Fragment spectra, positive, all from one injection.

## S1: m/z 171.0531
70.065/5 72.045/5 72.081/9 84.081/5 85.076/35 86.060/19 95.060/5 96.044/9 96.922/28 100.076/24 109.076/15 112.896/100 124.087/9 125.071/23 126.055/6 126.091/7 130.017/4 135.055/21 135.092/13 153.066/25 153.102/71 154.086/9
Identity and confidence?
Best ion formula, uncertain: C5H12KN2O2+. This ion alone may not settle the call. RT = 0.3 min

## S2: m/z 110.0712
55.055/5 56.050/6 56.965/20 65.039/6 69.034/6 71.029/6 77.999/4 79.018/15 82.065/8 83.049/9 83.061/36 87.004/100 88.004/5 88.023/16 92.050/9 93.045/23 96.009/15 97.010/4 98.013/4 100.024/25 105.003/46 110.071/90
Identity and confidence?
Best ion formula, uncertain: C5H8N3+. Possibly formed in the source. RT = 0.3 min

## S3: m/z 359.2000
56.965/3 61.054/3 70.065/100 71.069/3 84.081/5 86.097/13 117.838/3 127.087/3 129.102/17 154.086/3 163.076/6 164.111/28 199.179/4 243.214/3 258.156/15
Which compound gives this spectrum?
Small ions: 129.102 C6H13N2O+, 86.097 C5H12N+, 70.065 C4H8N+. Possible markers: 70.065 (proline immonium). Formula candidates: C17H31N2O4S+ 0.49. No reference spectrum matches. RT = 1.0 min

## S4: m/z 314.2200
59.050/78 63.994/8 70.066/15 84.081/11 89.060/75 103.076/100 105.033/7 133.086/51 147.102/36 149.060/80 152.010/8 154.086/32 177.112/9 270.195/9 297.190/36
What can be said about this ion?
Best ion formula, uncertain: C13H32NO7+. RT = 2.4 min.
Annotated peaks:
- m/z 297.190 C13H29O7+ loss of NH3
- m/z 154.086 C8H12NO2+
- m/z 149.060 C9H9O2+
- m/z 147.102 C7H15O3+
- m/z 133.086 C6H13O3+
- m/z 105.033 C7H5O+
- m/z 103.076 C5H11O2+
- m/z 89.060 C4H9O2+
- m/z 59.050 C3H7O+

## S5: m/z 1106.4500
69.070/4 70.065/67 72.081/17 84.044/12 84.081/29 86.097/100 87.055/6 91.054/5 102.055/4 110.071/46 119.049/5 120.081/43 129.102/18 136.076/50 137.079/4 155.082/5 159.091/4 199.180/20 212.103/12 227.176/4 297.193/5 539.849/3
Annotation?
Small ions: 155.082 C7H11N2O2+, 136.076 C8H10NO+, 120.081 C8H10N+, 110.071 C5H8N3+, 91.054 C7H7+, 87.055 C3H7N2O+, 86.097 C5H12N+, 84.081 C5H10N+, 84.044 C4H6NO+, 72.081 C4H10N+, 70.065 C4H8N+. Possible markers: 136.076 (tyrosine immonium), 120.081 (phenylalanine immonium), 110.071 (histidine immonium). No formula scored well. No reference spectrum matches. RT = 4.6 min

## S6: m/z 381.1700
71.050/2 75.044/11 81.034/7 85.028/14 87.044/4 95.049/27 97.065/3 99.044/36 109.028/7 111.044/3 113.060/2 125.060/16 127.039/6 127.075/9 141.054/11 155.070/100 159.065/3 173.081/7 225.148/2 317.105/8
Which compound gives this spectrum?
Formula candidates: C23H25O5+ 0.86. If C23H25O5+: main product ions: 173.081 C8H13O4+, 155.070 C8H11O3+, 141.054 C7H9O3+, 127.075 C7H11O2+, 127.039 C6H7O3+, 125.060 C7H9O2+, 109.028 C6H5O2+, 99.044 C5H7O2+, 95.049 C6H7O+, 85.028 C4H5O2+, 81.034 C5H5O+, 75.044 C3H7O2+. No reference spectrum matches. RT = 4.9 min

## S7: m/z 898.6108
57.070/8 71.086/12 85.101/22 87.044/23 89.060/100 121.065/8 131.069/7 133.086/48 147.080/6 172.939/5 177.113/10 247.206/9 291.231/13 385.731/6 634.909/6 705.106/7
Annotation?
Tentatively CCCCCCCCCc1ccc(OCCOCCOCCOCCOCCOCCOCCOCCOCCOCCOCCOCCOCCOCCOCCO)cc1 or a related isomer (C45H84O16, [M+NH4]+). Likely class: Phenol ethers. RT = 6.7 min.
Ranked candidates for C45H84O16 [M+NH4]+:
- CCCCCCCCCc1ccc(OCCOCCOCCOCCOCCOCCOCCOCCOCCOCCOCCOCCOCCOCCOCCO)cc1, p=0.38
- CCCCCCCCCc1ccccc1OCCOCCOCCOCCOCCOCCOCCOCCOCCOCCOCCOCCOCCOCCOCCO, p=0.06
- CCC(C)CCC(CC)c1ccc(OCCOCCOCCOCCOCCOCCOCCOCCOCCOCCOCCOCCOCCOCCOCCO)cc1, p=0.04
- CCCCCCC(C)(C)c1ccc(OCCOCCOCCOCCOCCOCCOCCOCCOCCOCCOCCOCCOCCOCCOCCO)cc1, p=0.04
- CCCCCC(C)(CC)c1ccc(OCCOCCOCCOCCOCCOCCOCCOCCOCCOCCOCCOCCOCCOCCOCCO)cc1, p=0.03
- none of these, p=0.45
Annotated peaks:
- m/z 291.231 C19H31O2+
- m/z 247.206 C17H27O+
- m/z 177.113 C8H17O4+
- m/z 147.080 C10H11O+
- m/z 133.086 C6H13O3+
- m/z 121.065 C8H9O+
- m/z 89.060 C4H9O2+
- m/z 87.044 C4H7O2+
- m/z 85.101 C6H13+
- m/z 71.086 C5H11+
- m/z 57.070 C4H9+

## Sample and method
Source: Homo sapiens
Acquired on: Q Exactive
Material: saliva
Time: 19:00 h
Extract: 80% methanol
Title: SEED - Saliva Dataset
Tags: saliva, human, SEED
